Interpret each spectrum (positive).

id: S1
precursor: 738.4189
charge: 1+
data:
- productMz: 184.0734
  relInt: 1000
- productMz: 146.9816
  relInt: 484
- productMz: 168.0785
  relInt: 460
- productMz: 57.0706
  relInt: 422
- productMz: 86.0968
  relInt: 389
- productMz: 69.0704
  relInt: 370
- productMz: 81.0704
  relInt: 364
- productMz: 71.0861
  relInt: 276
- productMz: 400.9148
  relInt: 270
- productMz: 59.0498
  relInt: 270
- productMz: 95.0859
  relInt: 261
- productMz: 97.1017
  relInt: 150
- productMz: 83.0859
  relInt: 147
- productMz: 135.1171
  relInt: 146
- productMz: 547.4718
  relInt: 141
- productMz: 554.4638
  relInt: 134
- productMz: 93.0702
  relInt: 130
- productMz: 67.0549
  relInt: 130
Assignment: Low-mass fragments fit 135.1171 C10H15+, 97.1017 C7H13+, 95.0859 C7H11+, 93.0702 C7H9+, 86.0968 C5H12N+, 83.0859 C6H11+, 81.0704 C6H9+, 71.0861 C5H11+, 69.0704 C5H9+, 67.0549 C5H7+, 59.0498 C3H7O+, 57.0706 C4H9+. Retention 3557 s.

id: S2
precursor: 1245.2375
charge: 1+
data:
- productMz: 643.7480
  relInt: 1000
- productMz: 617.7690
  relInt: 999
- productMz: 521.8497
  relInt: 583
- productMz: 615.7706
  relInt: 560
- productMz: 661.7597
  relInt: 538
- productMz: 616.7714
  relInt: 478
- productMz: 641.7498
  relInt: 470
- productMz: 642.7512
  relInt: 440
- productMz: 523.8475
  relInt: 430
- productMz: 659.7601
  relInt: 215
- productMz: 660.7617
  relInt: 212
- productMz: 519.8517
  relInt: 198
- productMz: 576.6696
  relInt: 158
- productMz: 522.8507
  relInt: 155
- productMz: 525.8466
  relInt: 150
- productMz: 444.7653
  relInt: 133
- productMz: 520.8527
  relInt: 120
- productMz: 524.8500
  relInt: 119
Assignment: No confident match or formula. Retention 3746 s.

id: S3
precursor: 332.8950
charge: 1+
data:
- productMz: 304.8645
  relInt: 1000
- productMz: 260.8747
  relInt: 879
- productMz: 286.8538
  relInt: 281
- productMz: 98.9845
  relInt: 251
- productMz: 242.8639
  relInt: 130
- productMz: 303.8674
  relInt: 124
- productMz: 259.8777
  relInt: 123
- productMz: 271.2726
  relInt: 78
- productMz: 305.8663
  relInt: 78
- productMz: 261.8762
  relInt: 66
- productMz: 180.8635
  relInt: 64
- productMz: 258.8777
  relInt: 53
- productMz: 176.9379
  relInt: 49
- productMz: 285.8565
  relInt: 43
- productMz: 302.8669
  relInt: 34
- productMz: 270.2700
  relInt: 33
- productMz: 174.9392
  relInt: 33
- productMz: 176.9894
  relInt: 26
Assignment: Reads as inorganic or metal-containing ion. Retention 3497 s.

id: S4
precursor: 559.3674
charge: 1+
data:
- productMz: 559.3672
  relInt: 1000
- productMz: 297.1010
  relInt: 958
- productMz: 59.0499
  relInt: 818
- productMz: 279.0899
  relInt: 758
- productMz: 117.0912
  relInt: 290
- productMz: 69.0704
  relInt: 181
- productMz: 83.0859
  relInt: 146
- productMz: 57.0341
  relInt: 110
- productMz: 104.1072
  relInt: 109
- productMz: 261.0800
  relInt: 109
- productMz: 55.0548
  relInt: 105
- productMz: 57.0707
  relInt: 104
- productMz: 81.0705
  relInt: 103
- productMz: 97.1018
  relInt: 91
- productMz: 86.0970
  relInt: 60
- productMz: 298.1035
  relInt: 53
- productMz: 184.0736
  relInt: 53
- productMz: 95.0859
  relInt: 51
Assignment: Low-mass fragments fit 117.0912 C6H13O2+, 104.1072 C5H14NO+, 97.1018 C7H13+, 95.0859 C7H11+, 86.0970 C5H12N+, 83.0859 C6H11+, 81.0705 C6H9+, 69.0704 C5H9+, 57.0341 C3H5O+, 55.0548 C4H7+. Retention 3780 s.

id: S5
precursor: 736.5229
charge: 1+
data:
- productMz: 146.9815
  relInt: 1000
  ann: "C2H5NaO4P+"
- productMz: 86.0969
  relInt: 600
  ann: "C5H12N+"
- productMz: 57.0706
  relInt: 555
  ann: "C4H9+"
- productMz: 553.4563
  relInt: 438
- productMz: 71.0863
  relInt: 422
  ann: "C5H11+"
- productMz: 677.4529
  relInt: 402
  ann: "C37H67NaO7P+ (C3H9N lost)"
- productMz: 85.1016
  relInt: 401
  ann: "C6H13+"
- productMz: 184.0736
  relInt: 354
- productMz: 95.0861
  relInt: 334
  ann: "C7H11+"
- productMz: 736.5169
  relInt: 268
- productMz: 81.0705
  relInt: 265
  ann: "C6H9+"
- productMz: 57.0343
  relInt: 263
  ann: "C3H5O+"
- productMz: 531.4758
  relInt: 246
  ann: "C33H64NaO3+"
- productMz: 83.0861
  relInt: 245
  ann: "C6H11+"
- productMz: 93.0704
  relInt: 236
  ann: "C7H9+"
- productMz: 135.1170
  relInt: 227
  ann: "C10H15+"
- productMz: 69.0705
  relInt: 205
  ann: "C5H9+"
- productMz: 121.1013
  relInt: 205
  ann: "C9H13+"
Assignment: Likely formula C40H76NO7P ([M+Na]+, ion C40H76NNaO7P+). Class: Glycerophospholipids. Retention 3553 s.

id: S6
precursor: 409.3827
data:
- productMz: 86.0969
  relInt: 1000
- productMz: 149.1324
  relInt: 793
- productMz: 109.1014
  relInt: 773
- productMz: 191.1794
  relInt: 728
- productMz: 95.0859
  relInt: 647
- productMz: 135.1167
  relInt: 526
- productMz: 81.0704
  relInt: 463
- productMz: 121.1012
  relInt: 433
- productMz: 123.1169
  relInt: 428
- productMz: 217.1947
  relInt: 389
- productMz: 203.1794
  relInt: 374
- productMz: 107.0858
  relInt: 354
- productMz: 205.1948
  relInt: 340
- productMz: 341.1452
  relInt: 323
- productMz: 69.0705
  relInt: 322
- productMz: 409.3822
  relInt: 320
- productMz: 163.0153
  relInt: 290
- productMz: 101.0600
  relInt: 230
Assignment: Low-mass fragments fit 149.1324 C11H17+, 135.1167 C10H15+, 123.1169 C9H15+, 121.1012 C9H13+, 109.1014 C8H13+, 107.0858 C8H11+, 101.0600 C5H9O2+, 95.0859 C7H11+, 86.0969 C5H12N+, 81.0704 C6H9+, 69.0705 C5H9+. Retention 3444 s.

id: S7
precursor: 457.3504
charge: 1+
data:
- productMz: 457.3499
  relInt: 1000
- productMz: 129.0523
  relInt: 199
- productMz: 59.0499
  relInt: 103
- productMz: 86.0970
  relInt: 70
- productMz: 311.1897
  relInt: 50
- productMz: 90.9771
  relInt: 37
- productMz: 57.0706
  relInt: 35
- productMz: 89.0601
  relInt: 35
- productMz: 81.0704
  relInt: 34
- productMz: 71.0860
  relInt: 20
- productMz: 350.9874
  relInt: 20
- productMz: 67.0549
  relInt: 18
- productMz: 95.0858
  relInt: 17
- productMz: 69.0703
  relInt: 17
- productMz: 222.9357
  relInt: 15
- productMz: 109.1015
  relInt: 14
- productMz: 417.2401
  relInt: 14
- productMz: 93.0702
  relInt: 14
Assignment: Low-mass fragments fit 109.1015 C8H13+, 95.0858 C7H11+, 93.0702 C7H9+, 89.0601 C4H9O2+, 86.0970 C5H12N+, 81.0704 C6H9+, 71.0860 C5H11+, 69.0703 C5H9+, 67.0549 C5H7+. Retention 3456 s.

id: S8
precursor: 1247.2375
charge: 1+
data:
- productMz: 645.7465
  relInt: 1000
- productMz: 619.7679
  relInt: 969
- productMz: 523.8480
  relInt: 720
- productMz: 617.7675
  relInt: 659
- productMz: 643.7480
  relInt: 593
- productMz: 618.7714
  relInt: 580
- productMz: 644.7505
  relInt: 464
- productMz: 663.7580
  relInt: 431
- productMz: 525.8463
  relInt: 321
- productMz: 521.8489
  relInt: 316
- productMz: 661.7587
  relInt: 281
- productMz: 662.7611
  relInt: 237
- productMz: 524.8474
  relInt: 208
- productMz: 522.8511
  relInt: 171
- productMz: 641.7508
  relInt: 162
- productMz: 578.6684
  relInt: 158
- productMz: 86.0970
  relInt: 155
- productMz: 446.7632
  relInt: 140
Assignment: Low-mass fragments fit 86.0970 C5H12N+. Retention 3741 s.

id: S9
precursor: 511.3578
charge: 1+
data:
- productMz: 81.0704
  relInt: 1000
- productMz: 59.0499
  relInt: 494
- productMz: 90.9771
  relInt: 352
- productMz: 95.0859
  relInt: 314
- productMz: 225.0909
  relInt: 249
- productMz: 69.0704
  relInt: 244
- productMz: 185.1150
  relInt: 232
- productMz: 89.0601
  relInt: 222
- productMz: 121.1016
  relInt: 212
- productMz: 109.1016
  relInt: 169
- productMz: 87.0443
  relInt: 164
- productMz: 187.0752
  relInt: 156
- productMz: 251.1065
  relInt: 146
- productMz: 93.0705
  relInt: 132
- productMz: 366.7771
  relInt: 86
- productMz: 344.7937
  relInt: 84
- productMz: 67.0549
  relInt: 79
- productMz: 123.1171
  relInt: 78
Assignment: Low-mass fragments fit 123.1171 C9H15+, 121.1016 C9H13+, 109.1016 C8H13+, 95.0859 C7H11+, 93.0705 C7H9+, 89.0601 C4H9O2+, 87.0443 C4H7O2+, 81.0704 C6H9+, 69.0704 C5H9+, 67.0549 C5H7+. Retention 3697 s.

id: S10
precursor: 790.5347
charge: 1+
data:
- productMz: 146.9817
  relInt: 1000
  ann: "C2H5NaO4P+"
- productMz: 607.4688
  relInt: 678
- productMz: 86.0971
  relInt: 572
  ann: "C5H12N+"
- productMz: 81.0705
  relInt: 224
  ann: "C6H9+"
- productMz: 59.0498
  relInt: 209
  ann: "C3H7O+"
- productMz: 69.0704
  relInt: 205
  ann: "C5H9+"
- productMz: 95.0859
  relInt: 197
  ann: "C7H11+"
- productMz: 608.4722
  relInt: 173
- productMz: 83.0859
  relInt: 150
  ann: "C6H11+"
- productMz: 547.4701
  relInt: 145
  ann: "C33H64NaO4+"
- productMz: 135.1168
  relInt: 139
  ann: "C10H15+"
- productMz: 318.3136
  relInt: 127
  ann: "C20H41NNa+"
- productMz: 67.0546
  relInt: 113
  ann: "C5H7+"
- productMz: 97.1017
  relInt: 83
  ann: "C7H13+"
- productMz: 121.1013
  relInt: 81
  ann: "C9H13+"
- productMz: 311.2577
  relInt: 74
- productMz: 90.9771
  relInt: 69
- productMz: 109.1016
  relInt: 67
  ann: "C8H13+"
Assignment: Likely formula C43H78NO8P ([M+Na]+, ion C43H78NNaO8P+). Retention 3639 s.

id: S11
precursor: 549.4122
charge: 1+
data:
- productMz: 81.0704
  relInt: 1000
  ann: "C6H9+"
- productMz: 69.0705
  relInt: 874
  ann: "C5H9+"
- productMz: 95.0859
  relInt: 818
  ann: "C7H11+"
- productMz: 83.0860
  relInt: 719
  ann: "C6H11+"
- productMz: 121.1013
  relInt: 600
  ann: "C9H13+"
- productMz: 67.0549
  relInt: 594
  ann: "C5H7+"
- productMz: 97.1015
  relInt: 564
  ann: "C7H13+"
- productMz: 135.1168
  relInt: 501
  ann: "C10H15+"
- productMz: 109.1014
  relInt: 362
  ann: "C8H13+"
- productMz: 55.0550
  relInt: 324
  ann: "C4H7+"
- productMz: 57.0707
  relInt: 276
  ann: "C4H9+"
- productMz: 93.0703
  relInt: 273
  ann: "C7H9+"
- productMz: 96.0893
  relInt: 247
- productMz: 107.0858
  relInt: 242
  ann: "C8H11+"
- productMz: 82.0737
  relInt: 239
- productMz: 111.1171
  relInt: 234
  ann: "C8H15+"
- productMz: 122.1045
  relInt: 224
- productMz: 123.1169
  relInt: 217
  ann: "C9H15+"
Assignment: Ion formula probably C31H58NaO6+. Retention 3552 s.

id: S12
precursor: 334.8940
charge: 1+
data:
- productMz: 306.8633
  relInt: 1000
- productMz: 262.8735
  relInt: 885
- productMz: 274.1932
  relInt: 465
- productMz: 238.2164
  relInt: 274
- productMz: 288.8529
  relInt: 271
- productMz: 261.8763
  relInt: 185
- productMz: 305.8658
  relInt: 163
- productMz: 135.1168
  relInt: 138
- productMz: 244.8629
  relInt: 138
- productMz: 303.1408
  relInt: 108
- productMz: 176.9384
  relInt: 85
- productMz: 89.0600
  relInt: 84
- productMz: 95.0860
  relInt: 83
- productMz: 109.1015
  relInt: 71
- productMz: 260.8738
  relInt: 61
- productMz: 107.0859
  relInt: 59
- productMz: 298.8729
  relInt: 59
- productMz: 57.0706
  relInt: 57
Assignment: Neutral losses: C2H4 to 306.8633, C2H6O to 288.8529. Low-mass fragments fit 109.1015 C8H13+, 107.0859 C8H11+, 95.0860 C7H11+, 89.0600 C4H9O2+, 57.0706 C4H9+. Retention 3599 s.

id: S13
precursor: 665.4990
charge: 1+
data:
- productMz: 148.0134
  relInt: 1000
  ann: "C2H8NNaO3P+"
- productMz: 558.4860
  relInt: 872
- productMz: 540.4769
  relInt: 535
  ann: "C34H63NNaO2+"
- productMz: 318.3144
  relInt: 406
  ann: "C20H41NNa+"
- productMz: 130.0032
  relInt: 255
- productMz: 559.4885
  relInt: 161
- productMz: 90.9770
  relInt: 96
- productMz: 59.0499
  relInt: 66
  ann: "C3H7O+"
- productMz: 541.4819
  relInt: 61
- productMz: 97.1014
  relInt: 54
  ann: "C7H13+"
- productMz: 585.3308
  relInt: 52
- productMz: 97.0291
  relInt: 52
  ann: "C5H5O2+"
- productMz: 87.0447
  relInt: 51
  ann: "C4H7O2+"
- productMz: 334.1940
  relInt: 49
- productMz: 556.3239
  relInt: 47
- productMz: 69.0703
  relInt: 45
  ann: "C5H9+"
- productMz: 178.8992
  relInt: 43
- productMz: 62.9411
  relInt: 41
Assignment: Likely formula C36H71N2O5P ([M+Na]+, ion C36H71N2NaO5P+). This ion alone may not settle the call. Retention 3676 s.

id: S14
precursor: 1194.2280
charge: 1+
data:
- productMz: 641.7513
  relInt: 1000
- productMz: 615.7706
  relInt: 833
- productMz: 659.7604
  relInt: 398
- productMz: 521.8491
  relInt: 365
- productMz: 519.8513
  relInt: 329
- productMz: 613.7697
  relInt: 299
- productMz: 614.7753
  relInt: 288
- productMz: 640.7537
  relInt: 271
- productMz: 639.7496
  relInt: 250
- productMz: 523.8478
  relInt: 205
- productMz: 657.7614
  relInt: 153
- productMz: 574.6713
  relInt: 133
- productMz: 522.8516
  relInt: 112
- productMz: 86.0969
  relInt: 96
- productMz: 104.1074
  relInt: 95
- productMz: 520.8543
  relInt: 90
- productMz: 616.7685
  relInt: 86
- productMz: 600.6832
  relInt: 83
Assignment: Low-mass fragments fit 104.1074 C5H14NO+, 86.0969 C5H12N+. Retention 3600 s.

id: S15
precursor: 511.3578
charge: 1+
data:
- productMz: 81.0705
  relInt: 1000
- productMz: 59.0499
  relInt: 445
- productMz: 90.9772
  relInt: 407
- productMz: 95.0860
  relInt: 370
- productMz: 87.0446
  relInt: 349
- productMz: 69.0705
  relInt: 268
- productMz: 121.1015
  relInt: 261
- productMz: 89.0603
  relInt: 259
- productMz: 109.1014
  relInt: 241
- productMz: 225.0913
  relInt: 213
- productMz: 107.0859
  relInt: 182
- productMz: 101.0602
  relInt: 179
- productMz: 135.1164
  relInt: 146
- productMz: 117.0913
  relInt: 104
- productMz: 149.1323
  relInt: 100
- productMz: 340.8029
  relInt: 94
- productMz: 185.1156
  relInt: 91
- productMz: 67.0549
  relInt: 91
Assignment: Low-mass fragments fit 149.1323 C11H17+, 121.1015 C9H13+, 117.0913 C6H13O2+, 109.1014 C8H13+, 107.0859 C8H11+, 101.0602 C5H9O2+, 95.0860 C7H11+, 89.0603 C4H9O2+, 87.0446 C4H7O2+, 81.0705 C6H9+, 69.0705 C5H9+, 67.0549 C5H7+. Retention 3539 s.

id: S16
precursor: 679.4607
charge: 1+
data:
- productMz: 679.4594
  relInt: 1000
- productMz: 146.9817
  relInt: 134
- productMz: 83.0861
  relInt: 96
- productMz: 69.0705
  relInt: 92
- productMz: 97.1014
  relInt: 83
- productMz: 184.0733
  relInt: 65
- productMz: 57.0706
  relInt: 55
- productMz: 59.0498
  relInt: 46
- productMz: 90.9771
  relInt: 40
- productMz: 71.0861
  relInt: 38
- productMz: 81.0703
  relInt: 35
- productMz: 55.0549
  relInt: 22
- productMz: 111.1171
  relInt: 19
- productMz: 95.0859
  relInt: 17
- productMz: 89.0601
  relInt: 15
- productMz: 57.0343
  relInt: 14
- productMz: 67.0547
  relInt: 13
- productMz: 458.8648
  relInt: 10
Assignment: Low-mass fragments fit 111.1171 C8H15+, 97.1014 C7H13+, 95.0859 C7H11+, 89.0601 C4H9O2+, 83.0861 C6H11+, 81.0703 C6H9+, 71.0861 C5H11+, 69.0705 C5H9+, 67.0547 C5H7+, 59.0498 C3H7O+. Retention 3787 s.

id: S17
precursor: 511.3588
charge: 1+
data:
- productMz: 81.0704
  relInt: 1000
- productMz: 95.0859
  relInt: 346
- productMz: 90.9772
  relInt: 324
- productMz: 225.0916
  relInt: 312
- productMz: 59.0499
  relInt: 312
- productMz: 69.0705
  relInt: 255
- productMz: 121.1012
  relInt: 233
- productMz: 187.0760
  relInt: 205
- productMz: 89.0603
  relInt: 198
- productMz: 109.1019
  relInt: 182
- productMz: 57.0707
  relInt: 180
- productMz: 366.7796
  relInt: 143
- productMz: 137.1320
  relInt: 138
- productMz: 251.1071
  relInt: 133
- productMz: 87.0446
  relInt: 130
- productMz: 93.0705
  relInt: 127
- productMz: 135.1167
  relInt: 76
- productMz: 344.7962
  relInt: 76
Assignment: Low-mass fragments fit 135.1167 C10H15+, 121.1012 C9H13+, 109.1019 C8H13+, 95.0859 C7H11+, 93.0705 C7H9+, 89.0603 C4H9O2+, 87.0446 C4H7O2+, 81.0704 C6H9+, 69.0705 C5H9+. Retention 3665 s.

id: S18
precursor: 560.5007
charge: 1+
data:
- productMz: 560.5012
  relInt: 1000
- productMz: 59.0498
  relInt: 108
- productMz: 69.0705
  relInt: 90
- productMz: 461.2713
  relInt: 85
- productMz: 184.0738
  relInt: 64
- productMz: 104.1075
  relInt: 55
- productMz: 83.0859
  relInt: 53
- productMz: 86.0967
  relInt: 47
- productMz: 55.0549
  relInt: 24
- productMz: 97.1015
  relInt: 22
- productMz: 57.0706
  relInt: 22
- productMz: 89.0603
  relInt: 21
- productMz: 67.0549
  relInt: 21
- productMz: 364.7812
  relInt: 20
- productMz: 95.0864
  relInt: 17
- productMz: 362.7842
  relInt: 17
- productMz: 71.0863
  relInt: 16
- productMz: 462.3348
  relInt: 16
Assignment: Low-mass fragments fit 104.1075 C5H14NO+, 97.1015 C7H13+, 89.0603 C4H9O2+, 86.0967 C5H12N+, 83.0859 C6H11+, 71.0863 C5H11+, 69.0705 C5H9+, 67.0549 C5H7+, 59.0498 C3H7O+, 55.0549 C4H7+. Retention 3743 s.

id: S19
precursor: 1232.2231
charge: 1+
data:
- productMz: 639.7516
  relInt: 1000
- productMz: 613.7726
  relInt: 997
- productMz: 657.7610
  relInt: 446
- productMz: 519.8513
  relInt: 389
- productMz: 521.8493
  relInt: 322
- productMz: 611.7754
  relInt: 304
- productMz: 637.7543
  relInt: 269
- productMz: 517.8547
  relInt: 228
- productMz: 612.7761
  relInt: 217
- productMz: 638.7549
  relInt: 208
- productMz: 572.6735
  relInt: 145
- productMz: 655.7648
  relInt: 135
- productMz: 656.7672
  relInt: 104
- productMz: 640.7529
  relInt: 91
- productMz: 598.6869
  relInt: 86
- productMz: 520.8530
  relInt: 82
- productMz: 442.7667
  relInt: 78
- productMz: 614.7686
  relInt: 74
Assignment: Not annotated. Retention 3520 s.

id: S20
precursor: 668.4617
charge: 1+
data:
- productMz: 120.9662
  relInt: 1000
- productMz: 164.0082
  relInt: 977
  ann: "C2H8NNaO4P+"
- productMz: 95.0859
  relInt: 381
  ann: "C7H11+"
- productMz: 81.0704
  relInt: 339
  ann: "C6H9+"
- productMz: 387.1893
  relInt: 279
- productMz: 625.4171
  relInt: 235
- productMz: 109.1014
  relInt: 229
  ann: "C8H13+"
- productMz: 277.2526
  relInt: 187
  ann: "C19H33O+"
- productMz: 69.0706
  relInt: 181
  ann: "C5H9+"
- productMz: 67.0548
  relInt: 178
  ann: "C5H7+"
- productMz: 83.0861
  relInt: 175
  ann: "C6H11+"
- productMz: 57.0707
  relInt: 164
  ann: "C4H9+"
- productMz: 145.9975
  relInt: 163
  ann: "C2H6NNaO3P+"
- productMz: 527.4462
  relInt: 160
  ann: "C33H60NaO3+"
- productMz: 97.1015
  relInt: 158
  ann: "C7H13+"
- productMz: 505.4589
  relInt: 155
  ann: "C31H62NaO3+"
- productMz: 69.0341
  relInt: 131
  ann: "C4H5O+"
- productMz: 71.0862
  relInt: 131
  ann: "C5H11+"
Assignment: Ion formula C35H68NNaO7P+; adduct and structure open. Class: Glycerophospholipids. Retention 3785 s.

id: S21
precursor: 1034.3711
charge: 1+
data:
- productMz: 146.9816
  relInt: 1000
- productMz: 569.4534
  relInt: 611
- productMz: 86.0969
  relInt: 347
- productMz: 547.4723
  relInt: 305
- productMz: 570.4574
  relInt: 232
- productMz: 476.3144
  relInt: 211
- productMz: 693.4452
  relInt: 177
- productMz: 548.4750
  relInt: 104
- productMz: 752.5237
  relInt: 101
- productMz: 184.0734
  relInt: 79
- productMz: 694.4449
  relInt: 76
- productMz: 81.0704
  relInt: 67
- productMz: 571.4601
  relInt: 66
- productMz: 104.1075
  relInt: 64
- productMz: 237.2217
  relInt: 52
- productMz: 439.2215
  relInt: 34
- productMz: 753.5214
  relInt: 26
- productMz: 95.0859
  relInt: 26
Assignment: Low-mass fragments fit 104.1075 C5H14NO+, 86.0969 C5H12N+, 81.0704 C6H9+. Retention 3338 s.

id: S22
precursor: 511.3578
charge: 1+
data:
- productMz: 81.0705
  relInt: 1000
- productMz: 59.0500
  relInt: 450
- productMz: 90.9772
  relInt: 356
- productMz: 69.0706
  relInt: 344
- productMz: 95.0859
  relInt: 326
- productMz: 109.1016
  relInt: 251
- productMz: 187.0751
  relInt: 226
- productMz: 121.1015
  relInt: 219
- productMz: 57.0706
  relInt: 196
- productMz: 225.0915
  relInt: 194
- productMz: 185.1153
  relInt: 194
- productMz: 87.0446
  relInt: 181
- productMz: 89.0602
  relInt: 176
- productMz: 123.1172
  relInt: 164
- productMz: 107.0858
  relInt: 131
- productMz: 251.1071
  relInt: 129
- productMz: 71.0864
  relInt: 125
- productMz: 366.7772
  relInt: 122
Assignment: Low-mass fragments fit 123.1172 C9H15+, 121.1015 C9H13+, 109.1016 C8H13+, 107.0858 C8H11+, 95.0859 C7H11+, 89.0602 C4H9O2+, 87.0446 C4H7O2+, 81.0705 C6H9+, 69.0706 C5H9+, 57.0706 C4H9+. Retention 3572 s.

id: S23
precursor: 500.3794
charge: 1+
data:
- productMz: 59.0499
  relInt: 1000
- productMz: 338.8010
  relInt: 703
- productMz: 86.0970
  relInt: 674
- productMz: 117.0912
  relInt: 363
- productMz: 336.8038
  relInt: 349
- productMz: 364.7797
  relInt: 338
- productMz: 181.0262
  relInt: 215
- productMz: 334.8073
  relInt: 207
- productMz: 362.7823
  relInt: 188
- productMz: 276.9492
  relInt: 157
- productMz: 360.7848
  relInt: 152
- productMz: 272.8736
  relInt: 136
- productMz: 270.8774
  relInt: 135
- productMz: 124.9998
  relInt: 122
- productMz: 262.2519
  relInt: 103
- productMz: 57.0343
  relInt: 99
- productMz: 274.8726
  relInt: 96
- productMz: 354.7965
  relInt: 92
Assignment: Ion formula probably C24H54NO9+. Retention 3641 s.

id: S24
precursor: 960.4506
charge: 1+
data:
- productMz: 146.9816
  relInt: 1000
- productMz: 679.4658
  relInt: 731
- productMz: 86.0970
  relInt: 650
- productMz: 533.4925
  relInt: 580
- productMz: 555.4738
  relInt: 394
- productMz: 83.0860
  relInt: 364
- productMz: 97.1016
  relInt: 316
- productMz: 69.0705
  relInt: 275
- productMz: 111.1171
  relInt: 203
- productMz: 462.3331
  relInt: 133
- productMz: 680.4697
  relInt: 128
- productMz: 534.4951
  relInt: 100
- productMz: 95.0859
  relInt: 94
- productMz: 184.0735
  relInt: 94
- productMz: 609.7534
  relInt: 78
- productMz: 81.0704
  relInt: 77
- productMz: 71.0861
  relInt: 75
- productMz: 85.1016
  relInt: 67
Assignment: Low-mass fragments fit 111.1171 C8H15+, 97.1016 C7H13+, 95.0859 C7H11+, 86.0970 C5H12N+, 85.1016 C6H13+, 83.0860 C6H11+, 81.0704 C6H9+, 71.0861 C5H11+, 69.0705 C5H9+. Retention 3783 s.

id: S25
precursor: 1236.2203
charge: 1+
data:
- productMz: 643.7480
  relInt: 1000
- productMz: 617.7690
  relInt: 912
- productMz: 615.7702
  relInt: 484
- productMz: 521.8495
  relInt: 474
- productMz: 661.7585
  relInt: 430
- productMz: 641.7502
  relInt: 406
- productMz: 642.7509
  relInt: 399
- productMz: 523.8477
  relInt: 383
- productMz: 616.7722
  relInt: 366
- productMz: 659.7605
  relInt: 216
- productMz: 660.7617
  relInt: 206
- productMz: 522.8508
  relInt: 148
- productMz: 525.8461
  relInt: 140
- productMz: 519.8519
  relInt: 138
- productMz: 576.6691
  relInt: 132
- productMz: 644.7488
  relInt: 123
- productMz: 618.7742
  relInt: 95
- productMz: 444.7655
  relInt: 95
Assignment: No annotation. Retention 3334 s.

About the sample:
Sample origin: Bathymodiolus gladius
Instrument: Q Exactive
Preparation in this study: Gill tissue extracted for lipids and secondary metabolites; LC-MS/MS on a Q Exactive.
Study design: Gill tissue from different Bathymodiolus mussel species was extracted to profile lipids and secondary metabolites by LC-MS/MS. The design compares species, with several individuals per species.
Material: gill tissue
Dataset: Bathymodiolus comp
